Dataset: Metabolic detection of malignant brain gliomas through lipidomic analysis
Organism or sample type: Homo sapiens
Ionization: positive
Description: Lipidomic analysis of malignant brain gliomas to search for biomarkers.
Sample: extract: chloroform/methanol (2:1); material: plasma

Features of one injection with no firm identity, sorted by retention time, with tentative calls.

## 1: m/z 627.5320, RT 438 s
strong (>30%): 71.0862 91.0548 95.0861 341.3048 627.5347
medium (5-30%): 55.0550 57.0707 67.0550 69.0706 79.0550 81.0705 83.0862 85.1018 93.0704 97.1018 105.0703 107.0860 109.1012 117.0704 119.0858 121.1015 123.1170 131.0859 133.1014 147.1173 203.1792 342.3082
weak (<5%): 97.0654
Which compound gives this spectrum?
Fragment formulas: 341.3048 C21H41O3+, 95.0861 C7H11+, 91.0548 C7H7+. Best ion formula, uncertain: C41H71O4+.

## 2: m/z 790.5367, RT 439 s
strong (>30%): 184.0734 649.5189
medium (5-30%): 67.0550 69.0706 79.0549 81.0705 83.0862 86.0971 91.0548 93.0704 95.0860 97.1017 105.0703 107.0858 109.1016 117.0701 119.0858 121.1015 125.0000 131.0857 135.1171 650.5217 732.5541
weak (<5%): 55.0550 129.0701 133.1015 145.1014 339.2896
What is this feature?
Mass differences fit C2H8NO4P to 649.5189. Main product ions: 184.0734 C5H15NO4P+, 95.0860 C7H11+, 91.0548 C7H7+, 67.0550 C5H7+. Composition C45H77NO8P+; not identified further. Likely class: Glycerophospholipids.

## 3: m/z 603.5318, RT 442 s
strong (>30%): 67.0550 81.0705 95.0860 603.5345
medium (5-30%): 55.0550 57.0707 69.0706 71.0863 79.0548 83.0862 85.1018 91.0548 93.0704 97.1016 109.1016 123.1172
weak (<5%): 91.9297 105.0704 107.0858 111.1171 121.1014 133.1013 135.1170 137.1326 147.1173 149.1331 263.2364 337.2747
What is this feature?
Best ion formula, uncertain: C39H71O4+.

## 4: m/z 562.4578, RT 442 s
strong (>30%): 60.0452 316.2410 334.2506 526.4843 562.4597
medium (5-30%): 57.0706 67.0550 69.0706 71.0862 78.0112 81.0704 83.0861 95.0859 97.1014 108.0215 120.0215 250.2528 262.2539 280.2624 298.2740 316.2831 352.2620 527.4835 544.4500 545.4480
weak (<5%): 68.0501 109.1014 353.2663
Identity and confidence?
Mass differences fit H2O to 544.4500, HCl to 526.4843. Fragments with one fitting formula: 95.0859 C7H11+, 81.0704 C6H9+, 71.0862 C5H11+, 60.0452 C2H6NO+, 57.0706 C4H9+. Formula: undetermined. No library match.

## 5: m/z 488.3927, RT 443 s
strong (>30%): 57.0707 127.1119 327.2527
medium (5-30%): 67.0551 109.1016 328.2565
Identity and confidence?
Fragment formulas: 327.2527 C19H35O4+, 127.1119 C8H15O+, 57.0707 C4H9+. Best ion formula, uncertain: C27H54NO6+.

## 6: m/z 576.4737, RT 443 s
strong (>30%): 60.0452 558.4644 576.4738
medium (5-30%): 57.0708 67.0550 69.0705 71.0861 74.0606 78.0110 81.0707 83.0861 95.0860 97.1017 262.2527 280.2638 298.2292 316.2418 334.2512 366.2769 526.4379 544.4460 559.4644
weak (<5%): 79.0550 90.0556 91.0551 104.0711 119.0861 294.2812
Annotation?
Mass differences fit H2O to 558.4644. Formula candidates: C34H62N3O4+, score 0.56; C32H67NO5P+, score 0.28. If right, neutral C34H61N3O4, [M+H]+. Assuming C34H62N3O4+: assigned ions: 558.4644 C34H60N3O3+, 60.0452 C2H6NO+. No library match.

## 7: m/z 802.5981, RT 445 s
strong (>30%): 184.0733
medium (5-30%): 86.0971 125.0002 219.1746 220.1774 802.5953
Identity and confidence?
A weak lead: PC 36:2;O, C44H84NO9P, [M+H]+. This scan alone may not settle the call.

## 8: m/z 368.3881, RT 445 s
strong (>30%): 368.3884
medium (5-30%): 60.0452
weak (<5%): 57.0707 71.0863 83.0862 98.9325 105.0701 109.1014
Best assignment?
Fragment formulas: 60.0452 C2H6NO+, 57.0707 C4H9+. [M+H]+ of C24H49NO; a weak lead is N-docosylacetamide, CCCCCCCCCCCCCCCCCCCCCCNC(C)=O or something close to it. Likely class: Carboxylic acids and derivatives.
Chance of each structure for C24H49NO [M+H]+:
  N-docosylacetamide, CCCCCCCCCCCCCCCCCCCCCCNC(C)=O 51%
  none of these 49%

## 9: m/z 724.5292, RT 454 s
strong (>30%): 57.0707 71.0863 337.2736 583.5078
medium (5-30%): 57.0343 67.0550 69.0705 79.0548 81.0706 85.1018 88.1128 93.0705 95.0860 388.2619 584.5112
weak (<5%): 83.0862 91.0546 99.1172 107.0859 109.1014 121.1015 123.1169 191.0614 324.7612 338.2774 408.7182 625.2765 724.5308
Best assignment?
Likely the lipid LPE 36:5 (C41H74NO7P, [M+H]+). This scan alone may not settle the call.

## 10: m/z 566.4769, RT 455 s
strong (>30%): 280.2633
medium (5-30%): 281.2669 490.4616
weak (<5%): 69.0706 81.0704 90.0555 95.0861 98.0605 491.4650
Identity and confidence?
Formula candidates: C34H64NO5+, score 0.77. If right, neutral C34H60O5, [M+NH4]+. Assuming C34H64NO5+: fragments: 490.4616 C32H60NO2+, 280.2633 C18H34NO+. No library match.

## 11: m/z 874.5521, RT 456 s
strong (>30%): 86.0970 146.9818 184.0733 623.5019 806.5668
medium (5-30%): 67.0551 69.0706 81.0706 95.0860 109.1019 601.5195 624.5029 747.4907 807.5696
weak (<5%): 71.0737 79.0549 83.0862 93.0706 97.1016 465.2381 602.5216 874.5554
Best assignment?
Fragments with one fitting formula: 95.0860 C7H11+, 86.0970 C5H12N+, 81.0706 C6H9+, 69.0706 C5H9+, 67.0551 C5H7+. Formula: undetermined. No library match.

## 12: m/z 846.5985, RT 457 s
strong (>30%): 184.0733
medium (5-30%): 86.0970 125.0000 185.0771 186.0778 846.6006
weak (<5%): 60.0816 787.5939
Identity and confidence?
Fragment formulas: 184.0733 C5H15NO4P+, 125.0000 C2H6O4P+, 86.0970 C5H12N+. Best ion formula, uncertain: C49H85NO8P+. Likely class: Glycerophospholipids.

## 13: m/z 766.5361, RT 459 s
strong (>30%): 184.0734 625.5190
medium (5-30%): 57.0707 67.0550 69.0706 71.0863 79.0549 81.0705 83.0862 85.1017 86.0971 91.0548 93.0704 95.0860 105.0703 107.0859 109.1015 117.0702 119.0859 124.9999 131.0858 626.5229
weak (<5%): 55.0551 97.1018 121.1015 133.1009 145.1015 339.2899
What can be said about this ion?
Mass differences fit C2H8NO4P to 625.5190. Fragments: 184.0734 C5H15NO4P+, 95.0860 C7H11+. Composition C43H77NO8P+; not identified further. Likely class: Glycerophospholipids.

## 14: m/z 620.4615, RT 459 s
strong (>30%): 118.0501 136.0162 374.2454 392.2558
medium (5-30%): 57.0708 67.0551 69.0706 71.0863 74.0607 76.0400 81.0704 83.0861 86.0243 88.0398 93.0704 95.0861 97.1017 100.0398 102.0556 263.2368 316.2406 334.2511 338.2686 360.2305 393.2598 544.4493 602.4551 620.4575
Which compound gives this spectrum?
Mass differences fit H2O to 602.4551. Fragments with one fitting formula: 118.0501 C4H8NO3+, 100.0398 C4H6NO2+, 95.0861 C7H11+, 86.0243 C3H4NO2+, 81.0704 C6H9+. Formula candidates: C33H67NO7P+, score 0.24. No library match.

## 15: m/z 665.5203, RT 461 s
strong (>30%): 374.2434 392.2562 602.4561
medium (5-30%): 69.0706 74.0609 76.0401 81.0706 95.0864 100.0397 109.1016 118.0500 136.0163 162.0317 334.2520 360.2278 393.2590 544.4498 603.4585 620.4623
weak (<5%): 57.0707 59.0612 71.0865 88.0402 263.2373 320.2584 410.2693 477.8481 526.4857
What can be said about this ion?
Best ion formula, uncertain: C35H74N2O7P+. This spectrum alone may not be enough to confirm it.
